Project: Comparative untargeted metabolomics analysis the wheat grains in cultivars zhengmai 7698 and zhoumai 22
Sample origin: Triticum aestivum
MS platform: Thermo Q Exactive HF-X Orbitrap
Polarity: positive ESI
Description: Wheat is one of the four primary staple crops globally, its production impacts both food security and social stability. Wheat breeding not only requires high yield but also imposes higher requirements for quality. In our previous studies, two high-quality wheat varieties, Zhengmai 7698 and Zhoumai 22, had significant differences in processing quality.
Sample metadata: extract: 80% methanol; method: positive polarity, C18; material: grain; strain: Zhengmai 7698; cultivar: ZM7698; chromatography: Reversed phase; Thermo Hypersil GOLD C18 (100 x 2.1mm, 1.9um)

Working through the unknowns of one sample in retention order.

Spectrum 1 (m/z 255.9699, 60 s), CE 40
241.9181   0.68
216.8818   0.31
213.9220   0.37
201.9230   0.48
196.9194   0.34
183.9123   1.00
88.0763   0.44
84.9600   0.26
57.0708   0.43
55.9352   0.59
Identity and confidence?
Reads as inorganic or metal-containing ion. The spectrum may be mixed.

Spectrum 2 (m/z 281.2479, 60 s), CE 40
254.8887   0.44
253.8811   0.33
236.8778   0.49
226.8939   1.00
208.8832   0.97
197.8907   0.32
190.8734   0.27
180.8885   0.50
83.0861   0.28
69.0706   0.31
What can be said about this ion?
Composition C18H33O2+; not identified further. This ion alone may not settle the call. Some main peaks are unassigned, so the spectrum may be mixed. The spectrum may be mixed.

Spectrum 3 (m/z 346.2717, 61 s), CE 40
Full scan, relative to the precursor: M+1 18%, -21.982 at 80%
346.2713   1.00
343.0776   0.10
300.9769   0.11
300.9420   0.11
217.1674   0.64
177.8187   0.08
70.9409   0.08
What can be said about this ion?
Composition C20H37NNaO2+; not identified further. This ion alone may not settle the call.

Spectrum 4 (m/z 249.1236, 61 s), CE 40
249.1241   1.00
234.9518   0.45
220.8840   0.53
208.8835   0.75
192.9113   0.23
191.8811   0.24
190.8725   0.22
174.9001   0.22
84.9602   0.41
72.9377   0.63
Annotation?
Reads as inorganic or metal-containing ion. The spectrum may be mixed.

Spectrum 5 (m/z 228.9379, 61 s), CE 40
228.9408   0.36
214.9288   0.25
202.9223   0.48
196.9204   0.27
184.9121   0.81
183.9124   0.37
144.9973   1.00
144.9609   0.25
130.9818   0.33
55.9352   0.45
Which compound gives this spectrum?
Reads as inorganic or metal-containing ion. The spectrum may be mixed.

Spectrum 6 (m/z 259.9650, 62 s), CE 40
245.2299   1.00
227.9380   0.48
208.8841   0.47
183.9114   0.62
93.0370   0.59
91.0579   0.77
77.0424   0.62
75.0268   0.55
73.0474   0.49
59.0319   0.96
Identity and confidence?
Likely iron adduct ion: FeC4H12O7S+. The spectrum may be mixed.

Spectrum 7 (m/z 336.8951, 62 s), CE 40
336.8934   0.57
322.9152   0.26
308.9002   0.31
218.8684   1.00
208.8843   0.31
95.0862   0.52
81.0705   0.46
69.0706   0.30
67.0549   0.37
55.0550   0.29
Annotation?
Reads as inorganic or metal-containing ion. The spectrum may be mixed.

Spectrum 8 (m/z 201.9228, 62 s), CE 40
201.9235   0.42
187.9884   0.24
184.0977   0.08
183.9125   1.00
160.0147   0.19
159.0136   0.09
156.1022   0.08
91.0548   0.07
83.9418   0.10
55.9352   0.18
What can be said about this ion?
Reads as inorganic or metal-containing ion. The spectrum may be mixed.

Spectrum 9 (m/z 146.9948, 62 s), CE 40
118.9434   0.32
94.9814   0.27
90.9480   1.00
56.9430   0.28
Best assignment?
Reads as inorganic or metal-containing ion. The spectrum may be mixed.

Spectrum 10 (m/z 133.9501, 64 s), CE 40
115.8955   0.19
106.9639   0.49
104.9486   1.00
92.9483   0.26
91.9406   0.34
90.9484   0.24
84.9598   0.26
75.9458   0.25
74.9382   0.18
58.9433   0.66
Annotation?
Reads as inorganic or metal-containing ion. The spectrum may be mixed.

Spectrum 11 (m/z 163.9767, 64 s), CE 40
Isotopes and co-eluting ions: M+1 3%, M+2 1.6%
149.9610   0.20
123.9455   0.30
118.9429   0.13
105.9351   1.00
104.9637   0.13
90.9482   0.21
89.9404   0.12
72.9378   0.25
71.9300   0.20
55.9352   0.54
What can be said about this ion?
Reads as inorganic or metal-containing ion.

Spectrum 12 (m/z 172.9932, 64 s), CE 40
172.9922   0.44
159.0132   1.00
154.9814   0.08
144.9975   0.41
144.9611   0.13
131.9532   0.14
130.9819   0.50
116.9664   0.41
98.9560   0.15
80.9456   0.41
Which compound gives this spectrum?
Reads as inorganic or metal-containing ion. The spectrum may be mixed.

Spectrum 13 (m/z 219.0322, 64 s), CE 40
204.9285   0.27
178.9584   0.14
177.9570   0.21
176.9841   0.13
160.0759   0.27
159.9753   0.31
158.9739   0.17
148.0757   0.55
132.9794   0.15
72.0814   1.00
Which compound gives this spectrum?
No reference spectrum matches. Formula: undetermined. The spectrum may be mixed.

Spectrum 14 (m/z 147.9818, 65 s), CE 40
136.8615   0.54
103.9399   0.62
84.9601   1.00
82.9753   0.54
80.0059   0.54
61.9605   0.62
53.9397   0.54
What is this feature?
Reads as inorganic or metal-containing ion. The spectrum may be mixed.

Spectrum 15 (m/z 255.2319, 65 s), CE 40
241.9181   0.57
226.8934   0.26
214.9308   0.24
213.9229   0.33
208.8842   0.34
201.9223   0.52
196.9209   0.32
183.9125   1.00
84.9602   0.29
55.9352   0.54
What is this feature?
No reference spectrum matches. Formula: undetermined. The spectrum may be mixed.

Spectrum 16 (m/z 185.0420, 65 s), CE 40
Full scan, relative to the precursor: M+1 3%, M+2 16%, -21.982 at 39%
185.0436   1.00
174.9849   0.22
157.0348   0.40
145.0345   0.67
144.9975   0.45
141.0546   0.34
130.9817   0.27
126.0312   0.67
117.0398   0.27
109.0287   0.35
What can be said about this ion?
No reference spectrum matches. Formula: undetermined.

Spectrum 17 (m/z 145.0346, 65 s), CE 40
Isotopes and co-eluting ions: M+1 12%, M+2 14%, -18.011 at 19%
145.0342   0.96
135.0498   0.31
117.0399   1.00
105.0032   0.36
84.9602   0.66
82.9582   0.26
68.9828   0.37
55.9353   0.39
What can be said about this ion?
Likely magnesium adduct ion: MgC4H9O4+.

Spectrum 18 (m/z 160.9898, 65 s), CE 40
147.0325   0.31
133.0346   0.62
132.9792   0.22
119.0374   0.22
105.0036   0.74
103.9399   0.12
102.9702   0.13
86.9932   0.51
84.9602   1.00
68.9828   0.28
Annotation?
Reads as inorganic or metal-containing ion. A better scan would help confirm this. The spectrum may be mixed.

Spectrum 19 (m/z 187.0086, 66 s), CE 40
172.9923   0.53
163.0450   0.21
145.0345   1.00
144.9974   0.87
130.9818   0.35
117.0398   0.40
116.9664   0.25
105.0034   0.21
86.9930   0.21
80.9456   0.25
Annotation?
Likely magnesium adduct ion: MgC6H6NO3Na+. The spectrum may be mixed.

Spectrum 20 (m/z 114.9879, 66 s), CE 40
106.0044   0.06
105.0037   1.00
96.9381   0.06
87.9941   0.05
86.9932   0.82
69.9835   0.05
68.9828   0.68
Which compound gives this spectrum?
Likely magnesium adduct ion: MgC2H3O4+. The spectrum may be mixed.

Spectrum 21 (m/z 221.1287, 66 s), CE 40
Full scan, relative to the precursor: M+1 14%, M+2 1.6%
221.1284   1.00 "C12H17N2O2+ (precursor)"
206.9270   0.02
202.9709   0.05
192.9866   0.06
174.9762   0.02
164.9918   0.02
160.0760   0.02 "C10H10NO+ (C2H7NO lost)"
148.0759   0.02 "C9H10NO+ (C3H7NO lost)"
118.9861   0.02
58.0659   0.27 "C3H8N+"
Annotation?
C12H17N2O2+; most likely C12H16N2O2 as [M+H]+. No structure assigned. A better scan would help confirm this.
Candidates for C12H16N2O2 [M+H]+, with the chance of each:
- 0.37 O=c1cccc2n1CC1CC2CN(CO)C1
- 0.03 C[N+]1([O-])CC2CC(C1)c1cccc(=O)n1C2
- 0.60 other

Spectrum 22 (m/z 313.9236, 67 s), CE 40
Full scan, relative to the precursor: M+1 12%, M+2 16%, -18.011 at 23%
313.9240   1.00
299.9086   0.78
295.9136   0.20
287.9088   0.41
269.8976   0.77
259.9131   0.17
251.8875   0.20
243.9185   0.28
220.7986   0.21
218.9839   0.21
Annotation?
Reads as inorganic or metal-containing ion.

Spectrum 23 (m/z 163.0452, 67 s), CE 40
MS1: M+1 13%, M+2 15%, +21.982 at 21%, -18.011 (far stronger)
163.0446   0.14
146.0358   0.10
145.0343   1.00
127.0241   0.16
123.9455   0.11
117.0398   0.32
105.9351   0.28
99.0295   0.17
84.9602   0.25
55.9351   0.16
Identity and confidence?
Likely magnesium adduct ion: MgC4H11O5+.

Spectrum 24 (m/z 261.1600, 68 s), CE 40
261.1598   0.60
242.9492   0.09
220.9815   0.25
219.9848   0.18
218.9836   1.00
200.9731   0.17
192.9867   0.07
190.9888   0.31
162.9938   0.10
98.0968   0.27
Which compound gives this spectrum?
Best ion formula, uncertain: C15H21N2O2+. A better scan would help confirm this. Some main peaks are unassigned, so the spectrum may be mixed. The spectrum may be mixed.

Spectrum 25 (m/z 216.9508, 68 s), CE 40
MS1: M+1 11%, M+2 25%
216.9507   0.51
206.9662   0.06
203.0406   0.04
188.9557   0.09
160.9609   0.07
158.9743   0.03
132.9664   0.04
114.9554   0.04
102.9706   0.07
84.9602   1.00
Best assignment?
Reads as inorganic or metal-containing ion.

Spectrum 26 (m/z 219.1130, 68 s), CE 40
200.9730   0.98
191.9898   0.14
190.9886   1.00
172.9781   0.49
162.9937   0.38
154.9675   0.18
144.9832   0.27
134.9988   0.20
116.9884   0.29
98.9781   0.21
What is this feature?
Best ion formula, uncertain: C12H15N2O2+. A better scan would help confirm this. The spectrum may be mixed.

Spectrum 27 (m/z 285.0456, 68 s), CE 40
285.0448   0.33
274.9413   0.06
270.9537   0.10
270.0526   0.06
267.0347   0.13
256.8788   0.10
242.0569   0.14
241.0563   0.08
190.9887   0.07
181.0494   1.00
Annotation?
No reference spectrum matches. Formula: undetermined. The spectrum may be mixed.

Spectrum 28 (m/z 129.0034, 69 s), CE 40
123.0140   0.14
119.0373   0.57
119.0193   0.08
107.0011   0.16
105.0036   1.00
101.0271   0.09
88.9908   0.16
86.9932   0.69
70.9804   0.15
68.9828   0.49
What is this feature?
Likely magnesium adduct ion: MgC3H5O4+. The spectrum may be mixed.

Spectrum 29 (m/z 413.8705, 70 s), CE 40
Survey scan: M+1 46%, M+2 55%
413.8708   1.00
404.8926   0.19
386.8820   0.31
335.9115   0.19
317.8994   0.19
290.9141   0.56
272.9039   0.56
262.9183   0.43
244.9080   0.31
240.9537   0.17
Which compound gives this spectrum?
Reads as inorganic or metal-containing ion.

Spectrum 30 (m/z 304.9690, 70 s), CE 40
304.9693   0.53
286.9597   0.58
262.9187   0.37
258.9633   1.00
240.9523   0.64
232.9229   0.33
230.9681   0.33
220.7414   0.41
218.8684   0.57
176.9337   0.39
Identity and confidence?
Reads as inorganic or metal-containing ion. The spectrum may be mixed.

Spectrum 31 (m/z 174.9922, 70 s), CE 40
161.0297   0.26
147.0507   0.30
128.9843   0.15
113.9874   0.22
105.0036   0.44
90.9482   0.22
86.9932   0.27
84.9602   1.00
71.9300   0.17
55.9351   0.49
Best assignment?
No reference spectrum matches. Formula: undetermined. The spectrum may be mixed.

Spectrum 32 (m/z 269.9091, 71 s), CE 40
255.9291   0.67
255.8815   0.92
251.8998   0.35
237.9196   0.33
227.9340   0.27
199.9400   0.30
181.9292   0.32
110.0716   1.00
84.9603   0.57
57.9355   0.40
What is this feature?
Reads as inorganic or metal-containing ion. The spectrum may be mixed.

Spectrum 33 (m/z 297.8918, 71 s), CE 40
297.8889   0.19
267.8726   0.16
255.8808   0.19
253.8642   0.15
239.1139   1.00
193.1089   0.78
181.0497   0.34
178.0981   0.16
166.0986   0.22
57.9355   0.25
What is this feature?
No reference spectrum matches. Formula: undetermined. The spectrum may be mixed.

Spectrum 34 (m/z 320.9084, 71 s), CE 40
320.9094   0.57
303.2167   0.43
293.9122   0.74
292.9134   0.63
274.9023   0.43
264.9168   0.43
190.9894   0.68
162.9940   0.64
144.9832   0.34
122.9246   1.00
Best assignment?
Reads as inorganic or metal-containing ion.
